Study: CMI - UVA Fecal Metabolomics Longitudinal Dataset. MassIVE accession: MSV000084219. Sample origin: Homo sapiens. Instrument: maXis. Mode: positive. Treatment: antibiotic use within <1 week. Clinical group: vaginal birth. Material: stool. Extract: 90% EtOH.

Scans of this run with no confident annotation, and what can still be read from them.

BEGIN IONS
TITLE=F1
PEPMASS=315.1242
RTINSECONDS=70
150.0625 130
149.0606 999 C9H9O2+ (loss of C9H10O3)
105.0340 260 C7H5O+
END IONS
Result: [M+H]+ of C18H18O5; best candidate, uncertain: Diethylene glycol dibenzoate, O=C(OCCOCCOC(=O)c1ccccc1)c1ccccc1. This scan alone may not settle the call. Confidence 0.56.
Candidates for C18H18O5 [M+H]+, with the chance of each: Diethylene glycol dibenzoate, O=C(OCCOCCOC(=O)c1ccccc1)c1ccccc1 0.56 | something else 0.44

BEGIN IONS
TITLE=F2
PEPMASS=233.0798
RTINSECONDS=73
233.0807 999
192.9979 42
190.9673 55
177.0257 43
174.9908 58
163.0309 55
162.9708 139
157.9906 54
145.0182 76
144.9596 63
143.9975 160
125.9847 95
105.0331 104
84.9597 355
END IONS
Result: The ion is C11H14NaO4+. Another ion of the same compound would help confirm this.

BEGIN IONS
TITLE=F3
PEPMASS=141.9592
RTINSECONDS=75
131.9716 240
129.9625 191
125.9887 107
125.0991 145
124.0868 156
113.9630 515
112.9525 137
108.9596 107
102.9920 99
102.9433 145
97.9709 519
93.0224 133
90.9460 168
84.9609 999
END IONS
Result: Likely inorganic or metal-containing ion. Confidence 0.80.

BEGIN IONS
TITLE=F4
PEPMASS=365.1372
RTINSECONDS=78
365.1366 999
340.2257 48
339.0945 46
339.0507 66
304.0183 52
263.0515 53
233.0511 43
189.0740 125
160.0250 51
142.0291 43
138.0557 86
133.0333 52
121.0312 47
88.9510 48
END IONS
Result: The ion is C20H22NaO5+. Another ion of the same compound would help confirm this.

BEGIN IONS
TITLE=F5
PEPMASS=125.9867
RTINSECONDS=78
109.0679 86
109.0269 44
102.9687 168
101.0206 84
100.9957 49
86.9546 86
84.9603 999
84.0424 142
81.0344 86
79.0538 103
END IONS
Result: Probably not a sample metabolite as such: calcium adduct ion, CaC3H4NO2+. Confidence 0.65.

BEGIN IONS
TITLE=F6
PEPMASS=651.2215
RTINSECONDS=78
648.0506 73
422.9592 73
389.2415 75
339.1146 66
338.1093 645
337.1056 999 C18H18NaO5+
333.2216 106
331.6957 66
233.0773 66
222.9185 71
213.0849 69
193.9886 80
150.0648 87
149.0618 106
END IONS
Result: Ion formula probably C36H36NaO10+. This scan alone may not settle the call. Confidence 0.76.

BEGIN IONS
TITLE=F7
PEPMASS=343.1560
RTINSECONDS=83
306.0844 77
271.0671 78
195.0153 87
182.9510 82
170.9854 71
164.0771 89
163.0756 759 C10H11O2+ (loss of C10H12O3)
155.0660 71
132.0980 71
114.9495 77
106.0380 223
105.0337 999 C7H5O+
86.0980 71
85.0044 80
END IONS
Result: Likely Di(propylene glycol) dibenzoate, CC(COCC(C)OC(=O)c1ccccc1)OC(=O)c1ccccc1 or a close isomer (C20H22O5, [M+H]+). Class: Benzene and substituted derivatives. Confidence 0.75.
Candidates for C20H22O5 [M+H]+, with the chance of each: Di(propylene glycol) dibenzoate, CC(COCC(C)OC(=O)c1ccccc1)OC(=O)c1ccccc1 0.43 | 2-(2-benzoyloxypropoxy)propyl benzoate, CC(COC(=O)c1ccccc1)OCC(C)OC(=O)c1ccccc1 0.12 | 3-(2-benzoyloxypropoxy)propyl benzoate, CC(COCCCOC(=O)c1ccccc1)OC(=O)c1ccccc1 0.12 | 3-(3-benzoyloxypropoxy)propyl benzoate, O=C(OCCCOCCCOC(=O)c1ccccc1)c1ccccc1 0.10 | something else 0.23

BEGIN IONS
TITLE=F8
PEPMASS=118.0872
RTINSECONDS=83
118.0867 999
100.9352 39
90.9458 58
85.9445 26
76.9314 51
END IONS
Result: Ion formula probably C5H12NO2+. This scan alone may not settle the call.

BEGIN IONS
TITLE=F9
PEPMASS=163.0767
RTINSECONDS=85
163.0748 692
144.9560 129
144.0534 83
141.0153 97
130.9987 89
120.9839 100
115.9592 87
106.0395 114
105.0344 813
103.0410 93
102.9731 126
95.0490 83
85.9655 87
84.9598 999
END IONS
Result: Ion formula probably C10H11O2+. May be an in-source fragment.

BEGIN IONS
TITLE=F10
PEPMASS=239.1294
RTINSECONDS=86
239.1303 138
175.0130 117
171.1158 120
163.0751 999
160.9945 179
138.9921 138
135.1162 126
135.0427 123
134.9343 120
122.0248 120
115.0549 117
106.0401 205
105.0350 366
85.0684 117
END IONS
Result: The ion is C13H19O4+. This scan alone may not settle the call. Much of the strong signal is not assigned to this ion.

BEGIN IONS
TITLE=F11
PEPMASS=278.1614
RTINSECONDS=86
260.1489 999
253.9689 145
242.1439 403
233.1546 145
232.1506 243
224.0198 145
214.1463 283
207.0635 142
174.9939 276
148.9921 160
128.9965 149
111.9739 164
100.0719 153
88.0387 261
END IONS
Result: Ion formula probably C12H24NO6+. This scan alone may not settle the call. Much of the strong signal is not assigned to this ion.

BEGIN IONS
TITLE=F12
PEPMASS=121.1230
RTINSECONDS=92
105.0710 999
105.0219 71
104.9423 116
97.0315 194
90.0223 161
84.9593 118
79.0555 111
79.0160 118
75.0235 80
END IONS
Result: Ion formula probably C6H17O2+. Another ion of the same compound would help confirm this. Much of the strong signal is not assigned to this ion.

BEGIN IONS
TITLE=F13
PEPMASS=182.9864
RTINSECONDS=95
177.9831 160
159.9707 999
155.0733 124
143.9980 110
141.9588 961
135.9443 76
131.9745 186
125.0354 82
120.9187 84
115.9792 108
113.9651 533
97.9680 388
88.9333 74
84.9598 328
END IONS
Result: Likely inorganic or metal-containing ion. Confidence 0.80.

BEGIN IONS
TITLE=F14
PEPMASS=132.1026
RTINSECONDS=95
132.1037 166 precursor
114.9561 64
114.0569 57
113.9621 46
102.9734 46
93.0209 53
87.0995 127
86.0968 999 C5H12N+ (loss of CH2O2)
84.9600 109
84.0165 129
END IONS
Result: Likely formula C6H13NO2 ([M+H]+, ion C6H14NO2+). This scan alone may not settle the call. Confidence 0.92.
Candidates for C6H13NO2 [M+H]+, with the chance of each: Leucine, CC(C)CC(N)C(=O)O 0.43 | Isoleucine, CCC(C)C(N)C(=O)O 0.07 | something else 0.50

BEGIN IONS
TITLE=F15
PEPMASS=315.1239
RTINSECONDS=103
150.0643 131
149.0607 999 C9H9O2+ (loss of C9H10O3)
105.0346 245 C7H5O+
END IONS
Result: [M+H]+ of C18H18O5; best candidate, uncertain: Diethylene glycol dibenzoate, O=C(OCCOCCOC(=O)c1ccccc1)c1ccccc1. Another ion of the same compound would help confirm this. Confidence 0.56.

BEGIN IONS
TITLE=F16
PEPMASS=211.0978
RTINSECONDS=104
191.9444 89
188.9962 74
186.9632 86
185.1648 79
176.9990 74
150.0635 242
150.0369 72
149.0612 999 C9H9O2+ (*CCOC(=O)c1ccccc1)
137.0875 86
126.9973 79
126.9325 96
124.9563 89
106.0360 163
105.0333 960 C7H5O+ benzoyl
END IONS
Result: [M+H]+ of C11H14O4, probably 2-(2-Hydroxyethoxy)ethyl benzoate, O=C(OCCOCCO)c1ccccc1. This scan alone may not settle the call. Confidence 0.77.
Candidates for C11H14O4 [M+H]+, with the chance of each: 2-(2-Hydroxyethoxy)ethyl benzoate, O=C(OCCOCCO)c1ccccc1 0.77 | something else 0.23

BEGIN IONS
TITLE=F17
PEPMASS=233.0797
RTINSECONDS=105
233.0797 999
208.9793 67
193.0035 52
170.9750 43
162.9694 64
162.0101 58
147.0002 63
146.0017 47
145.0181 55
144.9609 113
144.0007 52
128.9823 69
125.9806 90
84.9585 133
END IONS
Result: Ion formula probably C11H14NaO4+. Another ion of the same compound would help confirm this.

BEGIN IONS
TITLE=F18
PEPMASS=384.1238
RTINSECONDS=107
367.0946 434
323.1087 685 C15H19N2O4S+ (loss of CH3NO2)
267.0620 174 C11H11N2O6+ (loss of C5H11NS)
249.0277 205 C11H7NO6+•
232.0817 159 C9H14NO6+ (loss of C7H8N2S)
189.0661 639 C10H9N2O2+ (loss of C6H13NO4S)
179.0073 186
160.0420 999
148.0444 186
141.0233 221
126.0377 170 C6H8NS+
107.0497 352 C7H7O+
94.0620 190
87.0247 155
END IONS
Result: Likely formula C16H21N3O6S ([M+H]+, ion C16H22N3O6S+). Confidence 0.78.
Candidates, with the chance of each: amoxicilloic acid, CC1(C)SC(C(NC(=O)C(N)c2ccc(O)cc2)C(=O)O)NC1C(=O)O as [M+H]+ 0.19 | 4-Hydroxypenicillin V, CC1(C)SC2C(NC(=O)COc3ccc(O)cc3)C(=O)N2C1C(=O)O as [M+NH4]+ 0.04 | CC1(C)SC(C(NC(=O)C(N)c2ccccc2O)C(=O)O)NC1C(=O)O as [M+H]+ (in silico) 0.03 | something else 0.74

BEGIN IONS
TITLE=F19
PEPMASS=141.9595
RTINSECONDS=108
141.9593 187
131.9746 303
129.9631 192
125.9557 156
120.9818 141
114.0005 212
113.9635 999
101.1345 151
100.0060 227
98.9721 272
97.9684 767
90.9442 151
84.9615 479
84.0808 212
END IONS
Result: Likely inorganic or metal-containing ion. Confidence 0.65.

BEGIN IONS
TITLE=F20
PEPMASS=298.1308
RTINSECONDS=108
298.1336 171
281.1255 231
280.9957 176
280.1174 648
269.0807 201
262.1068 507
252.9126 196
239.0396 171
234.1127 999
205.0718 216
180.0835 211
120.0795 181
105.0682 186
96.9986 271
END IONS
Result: The ion is C14H20NO6+. This scan alone may not settle the call.

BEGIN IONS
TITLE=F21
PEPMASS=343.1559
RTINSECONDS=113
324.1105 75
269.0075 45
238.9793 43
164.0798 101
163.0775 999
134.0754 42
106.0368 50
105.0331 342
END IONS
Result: The ion is C20H23O5+. This scan alone may not settle the call. Much of the strong signal is not assigned to this ion.

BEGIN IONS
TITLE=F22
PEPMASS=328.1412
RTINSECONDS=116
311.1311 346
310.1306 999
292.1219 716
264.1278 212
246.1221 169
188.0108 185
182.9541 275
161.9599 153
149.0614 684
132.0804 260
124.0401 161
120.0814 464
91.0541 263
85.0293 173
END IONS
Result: The ion is C15H22NO7+. This scan alone may not settle the call.

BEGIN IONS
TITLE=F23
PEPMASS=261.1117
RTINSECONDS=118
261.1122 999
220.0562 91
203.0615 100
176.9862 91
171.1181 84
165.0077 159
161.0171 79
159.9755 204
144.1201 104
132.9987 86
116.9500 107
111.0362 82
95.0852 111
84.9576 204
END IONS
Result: Ion formula probably C13H18NaO4+. Another ion of the same compound would help confirm this.

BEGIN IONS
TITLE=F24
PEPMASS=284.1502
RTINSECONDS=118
284.1484 87 precursor
275.1565 78
266.1403 999 C14H20NO4+ (loss of H2O)
265.1366 74
264.0927 82
237.1265 74
211.9875 100
209.0317 72
193.9915 96
164.9827 76
121.0648 545 C8H9O+ (loss of C6H13NO4)
111.0016 72
93.0705 98 C7H9+ (loss of C7H13NO5)
77.0229 70 C2H5O3+
END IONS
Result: Ion formula probably C14H22NO5+. Confidence 0.87.

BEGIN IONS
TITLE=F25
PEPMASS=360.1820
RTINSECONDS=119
341.2009 69
306.9324 62
295.1816 69
289.0399 52
282.1246 86
281.0256 80
255.0943 69
201.0094 77
185.0525 56
164.0810 127
163.0761 999 C10H11O2+ (loss of C10H15NO3)
138.0562 62 C7H8NO2+
132.0985 64
105.0345 878 C7H5O+
END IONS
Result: The ion is C20H26NO5+. This scan alone may not settle the call. Confidence 0.93.

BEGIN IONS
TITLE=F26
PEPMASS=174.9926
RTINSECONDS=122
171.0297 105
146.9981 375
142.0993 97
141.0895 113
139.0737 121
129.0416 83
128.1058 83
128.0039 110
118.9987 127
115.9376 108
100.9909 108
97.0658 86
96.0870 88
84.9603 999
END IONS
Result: Neutral losses: CO to 146.9981, C2H2O3 to 100.9909.

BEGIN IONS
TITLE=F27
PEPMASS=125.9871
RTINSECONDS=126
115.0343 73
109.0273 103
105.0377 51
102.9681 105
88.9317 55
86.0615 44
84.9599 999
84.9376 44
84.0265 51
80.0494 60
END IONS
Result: Likely inorganic or metal-containing ion. This scan alone may not settle the call. Confidence 0.75.

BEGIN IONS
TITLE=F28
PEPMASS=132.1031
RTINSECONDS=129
132.1012 278 precursor
122.0183 42
120.0258 41
114.0433 55
102.9717 46
86.9742 50
86.0966 999 C5H12N+ (loss of CH2O2)
84.9594 164
77.0058 47
END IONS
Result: Likely formula C6H13NO2 ([M+H]+, ion C6H14NO2+). This scan alone may not settle the call. Confidence 0.88.
Candidates for C6H13NO2 [M+H]+, with the chance of each: Leucine, CC(C)CC(N)C(=O)O 0.40 | Isoleucine, CCC(C)C(N)C(=O)O 0.05 | something else 0.55

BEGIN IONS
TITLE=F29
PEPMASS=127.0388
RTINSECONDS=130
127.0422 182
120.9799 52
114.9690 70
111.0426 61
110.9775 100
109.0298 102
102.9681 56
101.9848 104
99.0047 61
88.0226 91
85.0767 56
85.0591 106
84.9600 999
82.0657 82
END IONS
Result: Ion formula probably C6H7O3+. Much of the strong signal is not assigned to this ion.
